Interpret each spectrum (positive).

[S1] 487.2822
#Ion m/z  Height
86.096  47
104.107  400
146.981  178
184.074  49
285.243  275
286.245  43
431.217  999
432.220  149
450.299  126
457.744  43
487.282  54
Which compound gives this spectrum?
Mass differences fit C4H8 to 431.217. Fragments with one fitting formula: 104.107 C5H14NO+. Commonly read as 104.107 (choline), though other structures fit. RT = 6.4 min

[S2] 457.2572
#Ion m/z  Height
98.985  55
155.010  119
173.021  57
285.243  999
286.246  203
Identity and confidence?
A weak lead: LPG 14:0, C20H41O9P, [M+H]+. Confidence 0.68. RT = 6.5 min.
Annotated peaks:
285.243 C17H33O3+ loss of C3H9O6P
173.021 C3H10O6P+
155.010 C3H8O5P+
98.985 H4O4P+

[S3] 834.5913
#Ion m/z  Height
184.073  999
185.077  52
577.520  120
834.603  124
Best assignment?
Ion formula probably C44H85NO11P+. Confidence 0.53. RT = 9.8 min.
Annotated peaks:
577.520 C37H69O4+
184.073 C5H15NO4P+

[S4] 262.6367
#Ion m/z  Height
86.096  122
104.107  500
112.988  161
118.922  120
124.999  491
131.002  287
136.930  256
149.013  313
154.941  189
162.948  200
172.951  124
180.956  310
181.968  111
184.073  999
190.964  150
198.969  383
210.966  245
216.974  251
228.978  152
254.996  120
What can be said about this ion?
Unknown. RT = 6.4 min

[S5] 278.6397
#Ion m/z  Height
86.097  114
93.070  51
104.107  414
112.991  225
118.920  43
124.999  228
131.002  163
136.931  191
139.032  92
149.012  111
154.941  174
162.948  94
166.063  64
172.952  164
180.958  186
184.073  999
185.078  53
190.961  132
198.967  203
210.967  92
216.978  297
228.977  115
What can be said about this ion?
No annotation. RT = 6.5 min

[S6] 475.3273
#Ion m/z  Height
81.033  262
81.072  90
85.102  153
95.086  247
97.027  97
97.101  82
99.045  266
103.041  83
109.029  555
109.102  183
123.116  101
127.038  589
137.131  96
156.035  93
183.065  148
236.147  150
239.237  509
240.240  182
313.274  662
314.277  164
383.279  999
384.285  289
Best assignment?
Mass differences fit C6H10O5 to 313.274. Fragments with one fitting formula: 123.116 C9H15+, 109.102 C8H13+, 109.029 C6H5O2+, 97.101 C7H13+, 95.086 C7H11+, 85.102 C6H13+, 81.033 C5H5O+. RT = 7.5 min

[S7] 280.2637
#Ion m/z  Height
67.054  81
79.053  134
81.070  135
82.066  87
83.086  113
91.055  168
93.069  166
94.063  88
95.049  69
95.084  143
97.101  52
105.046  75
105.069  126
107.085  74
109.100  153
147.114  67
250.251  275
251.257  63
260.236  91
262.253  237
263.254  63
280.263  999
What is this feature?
Ion formula C18H34NO+; adduct and structure open. RT = 6.3 min

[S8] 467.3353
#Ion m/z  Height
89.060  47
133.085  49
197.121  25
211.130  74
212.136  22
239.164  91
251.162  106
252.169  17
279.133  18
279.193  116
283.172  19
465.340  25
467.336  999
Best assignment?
Candidate ion formulas, none certain: C25H48NaO6+ 0.17. Fragments with one fitting formula: 89.060 C4H9O2+. Commonly read as 89.060 (polyethylene glycol unit), though other structures fit. RT = 8.2 min

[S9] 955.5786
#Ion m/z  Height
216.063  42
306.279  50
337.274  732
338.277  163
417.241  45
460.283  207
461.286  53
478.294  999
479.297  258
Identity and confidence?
Ion formula probably C46H89N2O14P2+. Class: Glycerophospholipids. Confidence 0.82. RT = 6.8 min.
Annotated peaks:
337.274 C21H37O3+
306.279 C20H36NO+
216.063 C5H15NO6P+

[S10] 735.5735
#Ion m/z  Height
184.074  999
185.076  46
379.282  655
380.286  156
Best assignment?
Candidate ion formulas, none certain: C39H79N2O10+ 0.40. RT = 8.6 min

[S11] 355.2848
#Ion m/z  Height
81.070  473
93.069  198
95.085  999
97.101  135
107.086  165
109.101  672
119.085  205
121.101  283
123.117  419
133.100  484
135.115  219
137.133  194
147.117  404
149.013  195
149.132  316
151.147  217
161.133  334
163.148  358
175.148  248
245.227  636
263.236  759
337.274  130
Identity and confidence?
Ion C21H39O4+, likely [M+H]+ of C21H38O4; structure open. Confidence 0.94. RT = 6.7 min.
Annotated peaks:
337.274 C21H37O3+ loss of H2O
263.236 C18H31O+ loss of C3H8O3
245.227 C18H29+ loss of C3H10O4
175.148 C13H19+ loss of C8H20O4
163.148 C12H19+ loss of C9H20O4
161.133 C12H17+ loss of C9H22O4
151.147 C11H19+
149.132 C11H17+
147.117 C11H15+
137.133 C10H17+
133.100 C10H13+
123.117 C9H15+
121.101 C9H13+
119.085 C9H11+
109.101 C8H13+
107.086 C8H11+
97.101 C7H13+
95.085 C7H11+
93.069 C7H9+
81.070 C6H9+

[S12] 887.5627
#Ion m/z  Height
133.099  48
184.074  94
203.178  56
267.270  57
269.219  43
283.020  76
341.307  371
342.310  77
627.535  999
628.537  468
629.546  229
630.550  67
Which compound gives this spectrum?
Ion C45H85NaO13P+, likely [M+Na]+ of C45H85O13P; structure open. Class: Glycerophospholipids. A better scan would help confirm this. Confidence 0.93. RT = 9.9 min.
Annotated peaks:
629.546 C39H74NaO4+

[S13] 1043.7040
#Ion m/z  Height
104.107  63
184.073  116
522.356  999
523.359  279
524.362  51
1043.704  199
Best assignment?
Ion formula C52H105N2O14P2+; adduct and structure open. Much of the strong signal is not assigned to this ion. RT = 7.2 min

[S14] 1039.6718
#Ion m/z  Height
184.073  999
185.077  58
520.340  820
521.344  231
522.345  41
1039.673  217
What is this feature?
Ion formula probably C52H101N2O14P2+. RT = 6.7 min

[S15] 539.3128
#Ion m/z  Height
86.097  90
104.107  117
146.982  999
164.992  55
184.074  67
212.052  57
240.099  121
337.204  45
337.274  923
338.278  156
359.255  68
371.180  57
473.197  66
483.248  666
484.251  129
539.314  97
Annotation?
Mass differences fit C4H8 to 483.248. Fragments with one fitting formula: 104.107 C5H14NO+. RT = 6.7 min

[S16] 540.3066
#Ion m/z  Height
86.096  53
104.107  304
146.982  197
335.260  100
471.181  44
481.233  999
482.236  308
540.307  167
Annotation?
Ion C26H48NNaO7P+, likely [M+Na]+ of C26H48NO7P; structure open. Class: Glycerophospholipids. Confidence 0.97. RT = 6.5 min.
Annotated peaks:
540.307 C26H48NNaO7P+ (precursor)
481.233 C23H39NaO7P+ loss of C3H9N
335.260 C24H33N+•
146.982 C2H5NaO4P+
104.107 C5H14NO+
86.096 C5H12N+

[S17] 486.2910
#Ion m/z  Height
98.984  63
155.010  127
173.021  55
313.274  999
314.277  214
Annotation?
Likely the lipid LPG 16:0 (C22H45O9P, [M+H]+). The selected precursor is its M+1 isotope peak. Confidence 0.78. RT = 7.1 min

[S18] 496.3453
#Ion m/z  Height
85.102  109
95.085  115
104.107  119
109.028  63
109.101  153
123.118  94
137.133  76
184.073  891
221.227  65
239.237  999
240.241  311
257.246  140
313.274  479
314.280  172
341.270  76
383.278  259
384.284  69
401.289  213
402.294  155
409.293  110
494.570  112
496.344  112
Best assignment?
Fragments with one fitting formula: 137.133 C10H17+, 109.101 C8H13+, 109.028 C6H5O2+, 104.107 C5H14NO+, 95.085 C7H11+. RT = 7.4 min

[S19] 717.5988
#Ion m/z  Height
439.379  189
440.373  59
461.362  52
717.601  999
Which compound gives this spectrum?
Ion formula probably C43H82NaO6+. RT = 13.0 min.
Annotated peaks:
717.601 C43H82NaO6+ (precursor)
461.362 C27H50NaO4+
439.379 C27H51O4+

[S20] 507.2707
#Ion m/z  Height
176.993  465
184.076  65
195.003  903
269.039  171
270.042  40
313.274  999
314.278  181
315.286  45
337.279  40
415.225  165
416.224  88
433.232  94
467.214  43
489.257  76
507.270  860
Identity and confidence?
Likely the lipid LPG 16:0 (C22H45O9P, [M+Na]+). Confidence 0.90. RT = 7.1 min.
Annotated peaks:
507.270 C22H45NaO9P+ (precursor)
489.257 C22H43NaO8P+ loss of H2O
433.232 C19H39NaO7P+ loss of C3H6O2
415.225 C21H36O6P+ loss of CH9NaO3
313.274 C19H37O3+ loss of C3H8NaO6P
195.003 C3H9NaO6P+
176.993 C3H7NaO5P+

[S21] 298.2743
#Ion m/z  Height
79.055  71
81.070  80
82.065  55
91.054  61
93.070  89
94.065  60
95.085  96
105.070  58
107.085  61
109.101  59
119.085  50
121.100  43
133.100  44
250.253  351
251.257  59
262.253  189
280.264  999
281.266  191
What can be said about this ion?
A weak lead: SPB 18:2;O2, C18H35NO2, [M+H]+. Confidence 0.59. RT = 6.3 min.
Annotated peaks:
280.264 C18H34NO+ loss of H2O
262.253 C18H32N+ loss of 2 H2O
250.253 C17H32N+ loss of CH4O2
121.100 C9H13+ loss of C9H23NO2
119.085 C9H11+ loss of C9H25NO2
109.101 C8H13+ loss of C10H23NO2
107.085 C8H11+ loss of C10H25NO2
105.070 C8H9+ loss of C10H27NO2
95.085 C7H11+
94.065 C6H8N+
93.070 C7H9+
91.054 C7H7+
82.065 C5H8N+
81.070 C6H9+
79.055 C6H7+

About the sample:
Source given for the study: food metagenome
Acquired on: maXis
Preparation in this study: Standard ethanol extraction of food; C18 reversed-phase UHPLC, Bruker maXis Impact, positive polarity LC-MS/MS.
Run details: material: Spanish_rice_fat_added_in_cooking; method: C18 RP-UHPLC, maXis Impact, positive LC-MS/MS; extract: ethanol
Title: GFOP - Food - Plate13 complex
Repository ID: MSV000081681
